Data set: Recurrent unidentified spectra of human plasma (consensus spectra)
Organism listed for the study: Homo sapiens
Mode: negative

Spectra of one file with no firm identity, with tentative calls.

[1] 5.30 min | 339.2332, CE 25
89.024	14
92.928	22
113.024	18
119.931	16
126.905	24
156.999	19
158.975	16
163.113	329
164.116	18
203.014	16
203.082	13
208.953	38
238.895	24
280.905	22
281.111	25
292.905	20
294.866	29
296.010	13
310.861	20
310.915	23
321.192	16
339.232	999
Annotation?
[M-H]- of C23H32O2; best candidate, uncertain: 2,2`-Methylenebis(6-tert-butyl-p-cresol), Cc1cc(Cc2cc(C)cc(C(C)(C)C)c2O)c(O)c(C(C)(C)C)c1. Class: Benzene and substituted derivatives. Confidence 0.57.
Possible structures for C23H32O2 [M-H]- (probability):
2,2`-Methylenebis(6-tert-butyl-p-cresol), Cc1cc(Cc2cc(C)cc(C(C)(C)C)c2O)c(O)c(C(C)(C)C)c1: 57%
Cc1cc(O)c(C(C)(C)C)cc1Cc1cc(C(C)(C)C)c(O)cc1C: 6%
CCC(C)(C)c1ccc(O)c(Cc2cc(C(C)(C)CC)ccc2O)c1: 5%
Cc1cc(C(C)(C)C)cc(Cc2cc(C(C)(C)C)cc(C)c2O)c1O: 5%
Cc1cc(C(C)(C)C)cc(O)c1Cc1c(C)cc(C(C)(C)C)cc1O: 4%
none of these: 23%
Fragment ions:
163.113 C11H15O-
339.232 C23H31O2- precursor

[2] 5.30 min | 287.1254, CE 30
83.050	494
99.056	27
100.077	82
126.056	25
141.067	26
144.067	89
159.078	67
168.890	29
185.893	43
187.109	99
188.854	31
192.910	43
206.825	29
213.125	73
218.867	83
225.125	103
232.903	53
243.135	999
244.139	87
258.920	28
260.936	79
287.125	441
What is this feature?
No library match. Formula candidates: C12H19N2O6- (63% of fragment height). The first would be C12H20N2O6 as [M-H]-. If C12H19N2O6-: peaks explained: 243.135 C11H19N2O4-, 225.125 C11H17N2O3-, 213.125 C10H17N2O3-, 187.109 C8H15N2O3-, 159.078 C6H11N2O3-, 144.067 C6H10NO3-, 100.077 C5H10NO-, 83.050 C5H7O-. Mass differences fit CO2 to 243.135.

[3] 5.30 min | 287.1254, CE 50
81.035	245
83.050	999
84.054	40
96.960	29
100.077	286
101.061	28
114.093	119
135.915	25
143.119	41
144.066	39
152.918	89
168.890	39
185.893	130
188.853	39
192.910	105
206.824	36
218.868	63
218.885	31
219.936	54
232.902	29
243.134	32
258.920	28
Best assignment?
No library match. Formula candidates: C12H19N2O6- (50% of fragment height); C13H23N2OS2- (44% of fragment height). Fragments with one fitting formula: 114.093 C6H12NO-, 100.077 C5H10NO-, 83.050 C5H7O-, 81.035 C5H5O-.

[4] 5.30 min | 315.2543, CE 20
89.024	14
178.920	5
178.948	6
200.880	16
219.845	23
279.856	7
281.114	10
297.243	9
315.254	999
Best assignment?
Composition C18H35O4-; not identified further.

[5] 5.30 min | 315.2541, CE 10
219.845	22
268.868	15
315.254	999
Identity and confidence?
Composition C18H35O4-; not identified further. This scan alone may not settle the call.

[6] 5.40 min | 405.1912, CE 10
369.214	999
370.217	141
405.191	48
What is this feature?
Ion C17H30ClN4O5-, likely [M+Cl]- of C17H30N4O5; structure open. This scan alone may not settle the call. Confidence 0.87.
Fragment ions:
369.214 C17H29N4O5-
405.191 C17H30ClN4O5- precursor

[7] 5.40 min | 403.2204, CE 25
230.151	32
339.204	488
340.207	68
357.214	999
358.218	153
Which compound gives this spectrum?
Best ion formula, uncertain: C17H31N4O7-. Confidence 0.53.
Fragment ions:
339.204 C16H27N4O4-
357.214 C16H29N4O5-

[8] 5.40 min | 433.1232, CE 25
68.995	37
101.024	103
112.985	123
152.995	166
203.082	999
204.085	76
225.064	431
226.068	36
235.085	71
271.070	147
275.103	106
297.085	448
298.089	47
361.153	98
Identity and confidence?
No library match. No confident formula. Mass differences fit C6H10O5 to 271.070. Fragments with one fitting formula: 101.024 C4H5O3-.

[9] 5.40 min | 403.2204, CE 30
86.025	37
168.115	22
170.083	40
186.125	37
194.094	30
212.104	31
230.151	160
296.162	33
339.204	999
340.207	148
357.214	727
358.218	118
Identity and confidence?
Best ion formula, uncertain: C17H31N4O7-. Confidence 0.53.
Fragment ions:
230.151 C10H20N3O3-
339.204 C16H27N4O4-
357.214 C16H29N4O5-

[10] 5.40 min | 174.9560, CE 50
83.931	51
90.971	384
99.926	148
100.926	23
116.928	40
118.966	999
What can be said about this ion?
Likely inorganic or metal-containing ion. Confidence 0.80.

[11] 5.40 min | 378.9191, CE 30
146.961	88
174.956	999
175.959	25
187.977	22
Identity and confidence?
Likely inorganic or metal-containing ion. Confidence 0.80.

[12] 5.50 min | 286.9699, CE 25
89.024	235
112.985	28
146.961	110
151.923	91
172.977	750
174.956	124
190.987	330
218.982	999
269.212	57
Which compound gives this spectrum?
Likely inorganic or metal-containing ion. Confidence 0.80.

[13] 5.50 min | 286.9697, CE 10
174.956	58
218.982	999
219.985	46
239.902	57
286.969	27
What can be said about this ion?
Likely inorganic or metal-containing ion. Confidence 0.80.

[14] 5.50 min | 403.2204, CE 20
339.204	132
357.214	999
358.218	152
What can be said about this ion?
Best ion formula, uncertain: C17H31N4O7-. Confidence 0.53.
Fragment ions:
339.204 C16H27N4O4-
357.214 C16H29N4O5-

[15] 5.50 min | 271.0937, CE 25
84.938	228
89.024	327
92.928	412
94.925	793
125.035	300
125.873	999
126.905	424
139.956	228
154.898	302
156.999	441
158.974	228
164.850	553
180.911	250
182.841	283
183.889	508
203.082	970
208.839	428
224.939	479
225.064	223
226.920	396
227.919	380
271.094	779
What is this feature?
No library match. No confident formula. Mass differences fit C6H10O4 to 125.035. Fragments with one fitting formula: 125.035 C5H5N2O2-, 89.024 C3H5O3-. Commonly read as 89.024 (lactate), though other structures fit.

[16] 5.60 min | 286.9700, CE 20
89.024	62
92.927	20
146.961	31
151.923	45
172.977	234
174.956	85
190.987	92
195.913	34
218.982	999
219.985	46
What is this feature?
Likely inorganic or metal-containing ion. Confidence 0.80.

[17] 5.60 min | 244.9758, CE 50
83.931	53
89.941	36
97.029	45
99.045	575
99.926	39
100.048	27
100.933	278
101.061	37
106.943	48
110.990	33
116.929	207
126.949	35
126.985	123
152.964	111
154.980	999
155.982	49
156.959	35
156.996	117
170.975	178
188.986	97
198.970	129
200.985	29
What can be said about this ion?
Best ion formula, uncertain: C8H5O7S-. Confidence 0.85.
Fragment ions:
97.029 C5H5O2-
126.985 C5H3O2S-
156.996 C6H5O3S-
188.986 C6H5O5S-

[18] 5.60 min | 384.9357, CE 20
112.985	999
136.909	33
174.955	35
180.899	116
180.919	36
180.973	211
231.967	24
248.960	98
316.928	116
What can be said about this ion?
Likely inorganic or metal-containing ion. Confidence 0.80.

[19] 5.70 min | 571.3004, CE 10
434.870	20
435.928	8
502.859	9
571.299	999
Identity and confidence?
Composition C27H39N8O6-; not identified further. This scan alone may not settle the call.

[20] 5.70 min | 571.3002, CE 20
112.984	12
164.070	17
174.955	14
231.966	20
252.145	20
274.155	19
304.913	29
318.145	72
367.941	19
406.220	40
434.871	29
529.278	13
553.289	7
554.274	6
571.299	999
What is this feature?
[M-H]- of C27H40N8O6; a weak lead is NC(N)=NCCCC(N)C(=O)N1CCCC1C(=O)N1CCCC1C(=O)NCC(=O)NC(Cc1ccccc1)C(=O)O or something close to it. Class: Polypeptides. Confidence 0.51.
Possible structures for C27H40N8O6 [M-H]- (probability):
NC(N)=NCCCC(N)C(=O)N1CCCC1C(=O)N1CCCC1C(=O)NCC(=O)NC(Cc1ccccc1)C(=O)O: 15%
N=C(N)NCCCC(NC(=O)C1CCCN1)C(=O)N1CCCC1C(=O)NCC(=O)NC(Cc1ccccc1)C(=O)O (in silico): 4%
none of these: 81%
Fragment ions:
164.070 C7H8N4O-•
274.155 C15H20N3O2-
318.145 C16H20N3O4-
406.220 C18H28N7O4-
529.278 C26H37N6O6-
553.289 C27H37N8O5-
554.274 C27H36N7O6-
571.299 C27H39N8O6- precursor

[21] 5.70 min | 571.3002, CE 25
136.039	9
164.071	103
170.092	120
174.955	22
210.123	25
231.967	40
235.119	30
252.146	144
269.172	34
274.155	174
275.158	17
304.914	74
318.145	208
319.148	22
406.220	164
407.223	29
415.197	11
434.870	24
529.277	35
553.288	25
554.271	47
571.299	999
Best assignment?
[M-H]- of C27H40N8O6; a weak lead is NC(N)=NCCCC(N)C(=O)N1CCCC1C(=O)N1CCCC1C(=O)NCC(=O)NC(Cc1ccccc1)C(=O)O or something close to it. Class: Polypeptides. Confidence 0.51.
Possible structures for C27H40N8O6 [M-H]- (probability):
NC(N)=NCCCC(N)C(=O)N1CCCC1C(=O)N1CCCC1C(=O)NCC(=O)NC(Cc1ccccc1)C(=O)O: 15%
N=C(N)NCCCC(NC(=O)C1CCCN1)C(=O)N1CCCC1C(=O)NCC(=O)NC(Cc1ccccc1)C(=O)O (in silico): 4%
none of these: 81%
Fragment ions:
164.071 C9H10NO2-
170.092 C7H12N3O2-
210.123 C8H14N6O-•
274.155 C15H20N3O2-
318.145 C16H20N3O4-
406.220 C18H28N7O4-
529.277 C26H37N6O6-
553.288 C27H37N8O5-
554.271 C27H36N7O6-
571.299 C27H39N8O6- precursor

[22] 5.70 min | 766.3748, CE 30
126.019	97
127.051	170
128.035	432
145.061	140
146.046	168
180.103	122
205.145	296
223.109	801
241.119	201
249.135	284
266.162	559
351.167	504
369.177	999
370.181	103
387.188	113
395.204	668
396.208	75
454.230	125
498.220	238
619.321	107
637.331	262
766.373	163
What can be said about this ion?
Best ion formula, uncertain: C33H52N9O12-. Confidence 0.53.
Fragment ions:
126.019 C5H4NO3-
127.051 C5H7N2O2-
128.035 C5H6NO3-
145.061 C5H9N2O3-
146.046 C5H8NO4-
180.103 C10H14NO2-
205.145 C11H17N4-
223.109 C11H15N2O3-
241.119 C11H17N2O4-
249.135 C12H17N4O2-
266.162 C12H20N5O2-
637.331 C28H45N8O9-
766.373 C33H52N9O12- precursor
